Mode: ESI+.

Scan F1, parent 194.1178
# > 20 %
135.0441 [C8H7O2+], 194.1177 [C11H16NO2+ (precursor)]
# ≤ 20 %
107.0492 [C7H7O+], 136.0475, 145.0285, 150.0550 [C8H8NO2+], 166.0500, 170.9731, 177.0549, 178.0499
Annotation: Ion C11H16NO2+, likely [M+H]+ of C11H15NO2; structure open. Estimated probability 0.71. Retention time: 1.0 min.

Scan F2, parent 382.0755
# > 20 %
163.0415, 185.0423 [C6H10NaO5+], 203.0562 [C8H11O6+], 231.0478 [C7H12NaO7+], 382.0745 [C14H17NNaO10+ (precursor)]
# ≤ 20 %
169.0496 [C8H9O4+], 186.0477, 202.0124, 310.0194, 336.0350
Annotation: Ion C14H17NNaO10+, likely [M+Na]+ of C14H17NO10; structure open. Another ion of the same compound would help confirm this. Estimated probability 0.79. Retention time: 1.0 min.

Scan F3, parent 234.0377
# > 20 %
161.0212 [C7H6NaO3+], 216.1600
# ≤ 20 %
84.9599, 160.0991, 162.0248, 163.0392 [C9H7O3+], 179.1071, 210.9543, 217.1659, 234.0384 [C9H9NNaO5+ (precursor)]
Annotation: Likely DIMBOA, COc1ccc2c(c1)OC(O)C(=O)N2O (C9H9NO5, [M+Na]+). Likely class: Benzoxazines. Another ion of the same compound would help confirm this. Estimated probability 0.73. Retention time: 1.0 min.

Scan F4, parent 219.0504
# > 20 %
75.0444 [C3H7O2+], 103.0391 [C4H7O3+], 159.0290 [C6H7O5+]
# ≤ 20 %
84.9599, 85.0286 [C4H5O2+], 87.0442 [C4H7O2+], 131.0342 [C5H7O4+], 160.0327, 187.0238 [C7H7O6+], 219.0499 [C8H11O7+ (precursor)]
Annotation: Ion C8H11O7+, likely [M+H]+ of C8H10O7; structure open. Estimated probability 0.77. Retention time: 0.7 min.

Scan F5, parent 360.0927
# > 20 %
152.0344 [C7H6NO3+], 180.0293 [C8H6NO4+]
# ≤ 20 %
85.0288 [C4H5O2+], 96.0455, 109.0297, 124.0407, 163.0392 [C9H7O3+], 180.0068, 181.0329, 198.0398 [C8H8NO5+]
Annotation: [M+H]+ of C14H17NO10; a weak lead is TRIBOA-glucoside, O=C1C(OC2OC(CO)C(O)C(O)C2O)Oc2cc(O)ccc2N1O or something close to it. Estimated probability 0.53. Retention time: 1.0 min.
Structure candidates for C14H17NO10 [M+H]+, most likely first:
TRIBOA-glucoside, O=C1C(OC2OC(CO)C(O)C(O)C2O)Oc2cc(O)ccc2N1O (53%)
other (47%)

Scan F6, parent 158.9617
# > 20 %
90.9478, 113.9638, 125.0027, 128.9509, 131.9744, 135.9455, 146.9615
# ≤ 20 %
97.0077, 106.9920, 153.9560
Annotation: Likely inorganic or metal-containing ion. Estimated probability 0.80. Retention time: 1.0 min.

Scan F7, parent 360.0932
# > 20 %
152.0344 [C7H6NO3+], 164.0343 [C8H6NO3+], 180.0292 [C8H6NO4+]
# ≤ 20 %
85.0286 [C4H5O2+], 96.0444 [C5H6NO+], 124.0395, 153.0379, 181.0327, 182.0452 [C8H8NO4+], 198.0398 [C8H8NO5+]
Annotation: [M+H]+ of C14H17NO10; a weak lead is TRIBOA-glucoside, O=C1C(OC2OC(CO)C(O)C(O)C2O)Oc2cc(O)ccc2N1O or something close to it. Estimated probability 0.54. Retention time: 0.7 min.
Structure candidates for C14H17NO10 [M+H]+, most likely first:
TRIBOA-glucoside, O=C1C(OC2OC(CO)C(O)C(O)C2O)Oc2cc(O)ccc2N1O (54%)
other (46%)

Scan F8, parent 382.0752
# > 20 %
185.0423 [C6H10NaO5+], 203.0528 [C6H12NaO6+], 231.0478 [C7H12NaO7+], 382.0754 [C14H17NNaO10+ (precursor)]
# ≤ 20 %
147.0294 [C5H7O5+], 169.0474 [C6H10NaO4+], 186.0460, 300.0291, 336.0300, 365.0727
Annotation: Ion C14H17NNaO10+, likely [M+Na]+ of C14H17NO10; structure open. Another ion of the same compound would help confirm this. Estimated probability 0.84. Retention time: 0.8 min.

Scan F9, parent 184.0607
# > 20 %
84.9599, 126.0551 [C6H8NO2+], 152.0344 [C7H6NO3+], 184.0606 [C8H10NO4+ (precursor)]
# ≤ 20 %
102.9703, 108.0444 [C6H6NO+], 113.9638, 127.0585, 143.9970, 162.0076
Annotation: Ion C8H10NO4+, likely [M+H]+ of C8H9NO4; structure open. Estimated probability 0.87. Retention time: 1.0 min.

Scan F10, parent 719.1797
# > 20 %
152.0344 [C7H6NO3+], 180.0293 [C8H6NO4+], 198.0399 [C8H8NO5+]
# ≤ 20 %
96.0444, 153.0379, 164.0343 [C8H6NO3+], 181.0327, 182.0456 [C8H8NO4+], 199.0432
Annotation: Ion formula probably C28H35N2O20+. Estimated probability 0.58. Retention time: 0.8 min.
Structure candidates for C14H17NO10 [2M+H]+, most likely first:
TRIBOA-glucoside, O=C1C(OC2OC(CO)C(O)C(O)C2O)Oc2cc(O)ccc2N1O (30%)
other (70%)

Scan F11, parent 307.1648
# > 20 %
261.1596 [C15H21N2O2+], 307.1647 [C16H23N2O4+ (precursor)]
# ≤ 20 %
84.0809 [C5H10N+], 128.1071 [C7H14NO+], 216.1023 [C13H14NO2+], 262.1071, 262.1629
Annotation: Ion formula probably C16H23N2O4+. A better scan would help confirm this. Estimated probability 0.81. Retention time: 0.8 min.

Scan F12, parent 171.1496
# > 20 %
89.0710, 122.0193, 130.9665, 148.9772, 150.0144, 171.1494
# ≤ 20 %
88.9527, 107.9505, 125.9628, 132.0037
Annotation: Ion formula probably C9H19N2O+. A better scan would help confirm this. Some main peaks are unassigned, so the spectrum may be mixed. Retention time: 1.0 min.

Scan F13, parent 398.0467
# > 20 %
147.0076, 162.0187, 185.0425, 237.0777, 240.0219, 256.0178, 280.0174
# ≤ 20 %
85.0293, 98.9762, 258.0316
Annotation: By mass alone: 85.0293 C4H5O2+. Retention time: 0.8 min.

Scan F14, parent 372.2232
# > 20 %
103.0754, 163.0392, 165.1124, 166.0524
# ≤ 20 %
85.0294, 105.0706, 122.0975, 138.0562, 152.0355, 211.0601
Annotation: By mass alone: 105.0706 C8H9+, 103.0754 C5H11O2+. Retention time: 0.7 min.

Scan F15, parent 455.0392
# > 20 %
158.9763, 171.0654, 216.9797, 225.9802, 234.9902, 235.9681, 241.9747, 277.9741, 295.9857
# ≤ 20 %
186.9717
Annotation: Likely inorganic or metal-containing ion. Estimated probability 0.80. Retention time: 0.7 min.

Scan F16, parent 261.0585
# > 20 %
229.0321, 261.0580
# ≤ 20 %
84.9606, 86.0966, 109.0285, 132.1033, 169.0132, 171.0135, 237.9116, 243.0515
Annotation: Precursor loses CH4O to 229.0321. By mass alone: 109.0285 C6H5O2+. Retention time: 1.0 min.

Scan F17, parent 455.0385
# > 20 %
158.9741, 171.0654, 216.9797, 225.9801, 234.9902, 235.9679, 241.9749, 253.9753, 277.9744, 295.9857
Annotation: Likely inorganic or metal-containing ion. Estimated probability 0.80. Retention time: 0.8 min.

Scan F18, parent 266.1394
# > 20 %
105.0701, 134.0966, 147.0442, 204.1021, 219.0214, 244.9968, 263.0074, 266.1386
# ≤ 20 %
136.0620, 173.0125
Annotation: Ion formula probably C14H20NO4+. A better scan would help confirm this. Retention time: 0.7 min.

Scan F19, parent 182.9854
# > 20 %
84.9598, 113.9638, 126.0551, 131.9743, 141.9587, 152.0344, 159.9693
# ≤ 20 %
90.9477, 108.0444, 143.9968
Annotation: Likely inorganic or metal-containing ion. Estimated probability 0.80. Retention time: 1.0 min.

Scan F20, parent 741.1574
# > 20 %
185.0423 [C6H10NaO5+], 231.0479 [C7H12NaO7+], 382.0751 [C14H17NNaO10+]
# ≤ 20 %
203.0529 [C6H12NaO6+], 262.0199 [C8H8NO9+], 264.0356 [C8H10NO9+], 282.0459 [C8H12NO10+], 383.0784, 419.0298, 437.0411
Annotation: Ion formula probably C28H34N2NaO20+. Another ion of the same compound would help confirm this. Estimated probability 0.73. Retention time: 0.9 min.

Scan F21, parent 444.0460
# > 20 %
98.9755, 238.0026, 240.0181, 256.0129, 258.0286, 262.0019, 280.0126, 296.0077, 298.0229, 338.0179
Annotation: Likely metal adduct ion. Estimated probability 0.55. Retention time: 0.7 min.

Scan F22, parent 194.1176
# > 20 %
135.0442 [C8H7O2+], 194.1178 [C11H16NO2+ (precursor)]
# ≤ 20 %
105.0700 [C8H9+], 107.0492 [C7H7O+], 136.0478, 150.0552 [C8H8NO2+], 152.0345, 166.0502, 172.9533, 178.0500
Annotation: Ion C11H16NO2+, likely [M+H]+ of C11H15NO2; structure open. Estimated probability 0.71. Retention time: 0.8 min.

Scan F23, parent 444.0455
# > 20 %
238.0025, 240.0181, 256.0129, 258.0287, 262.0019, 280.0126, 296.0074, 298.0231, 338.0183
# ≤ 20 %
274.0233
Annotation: Likely metal adduct ion. Estimated probability 0.55. Retention time: 0.8 min.

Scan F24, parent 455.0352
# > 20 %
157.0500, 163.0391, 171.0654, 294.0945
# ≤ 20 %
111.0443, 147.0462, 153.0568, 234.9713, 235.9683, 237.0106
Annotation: By mass alone: 111.0443 C6H7O2+. Retention time: 1.0 min.

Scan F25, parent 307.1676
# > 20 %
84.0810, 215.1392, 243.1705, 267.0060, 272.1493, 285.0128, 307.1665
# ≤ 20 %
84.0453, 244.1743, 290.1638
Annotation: Formula candidates: C13H27N2O4S+ (score 0.08, explains 54%). By mass alone: 84.0810 C5H10N+, 84.0453 C4H6NO+. Retention time: 1.0 min.

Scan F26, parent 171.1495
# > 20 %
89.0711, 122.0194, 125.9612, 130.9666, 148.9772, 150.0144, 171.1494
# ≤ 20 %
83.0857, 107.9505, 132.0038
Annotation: Ion formula probably C9H19N2O+. A better scan would help confirm this. Some main peaks are unassigned, so the spectrum may be mixed. Retention time: 1.0 min.

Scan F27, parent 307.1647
# > 20 %
261.1597 [C15H21N2O2+], 307.1649 [C16H23N2O4+ (precursor)]
# ≤ 20 %
84.0818 [C5H10N+], 86.0966 [C5H12N+], 100.1121 [C6H14N+], 146.1197, 216.1029 [C13H14NO2+], 262.1629, 272.1493, 290.1596
Annotation: Ion formula probably C16H23N2O4+. A better scan would help confirm this. Estimated probability 0.77. Retention time: 0.9 min.

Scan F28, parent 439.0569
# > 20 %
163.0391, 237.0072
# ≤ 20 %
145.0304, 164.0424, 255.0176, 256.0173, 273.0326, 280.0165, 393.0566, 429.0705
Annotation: Probably not a sample metabolite as such: calcium adduct ion, CaC17H19O11+. Estimated probability 0.75. Retention time: 1.0 min.

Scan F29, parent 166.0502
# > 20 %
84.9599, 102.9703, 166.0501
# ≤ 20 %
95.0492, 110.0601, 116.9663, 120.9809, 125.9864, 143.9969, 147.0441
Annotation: Probably not a sample metabolite as such: calcium adduct ion, CaC2H12N3O3+. Estimated probability 0.59. Retention time: 1.0 min.

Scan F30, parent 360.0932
# > 20 %
152.0344 [C7H6NO3+], 180.0293 [C8H6NO4+]
# ≤ 20 %
81.0337, 85.0286, 96.0445 [C5H6NO+], 108.0444, 124.0395, 153.0379, 181.0327, 198.0398 [C8H8NO5+]
Annotation: [M+H]+ of C14H17NO10; a weak lead is TRIBOA-glucoside, O=C1C(OC2OC(CO)C(O)C(O)C2O)Oc2cc(O)ccc2N1O or something close to it. Estimated probability 0.54. Retention time: 0.9 min.
Structure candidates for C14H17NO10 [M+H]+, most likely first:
TRIBOA-glucoside, O=C1C(OC2OC(CO)C(O)C(O)C2O)Oc2cc(O)ccc2N1O (54%)
other (46%)

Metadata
Sample origin: Zea mays
Mass spectrometer: Q-Exactive
Preparation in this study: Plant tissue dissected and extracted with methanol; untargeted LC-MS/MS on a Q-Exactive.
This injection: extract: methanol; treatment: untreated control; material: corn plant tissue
Data set: Corn-Bacillus Interaction V
Tags: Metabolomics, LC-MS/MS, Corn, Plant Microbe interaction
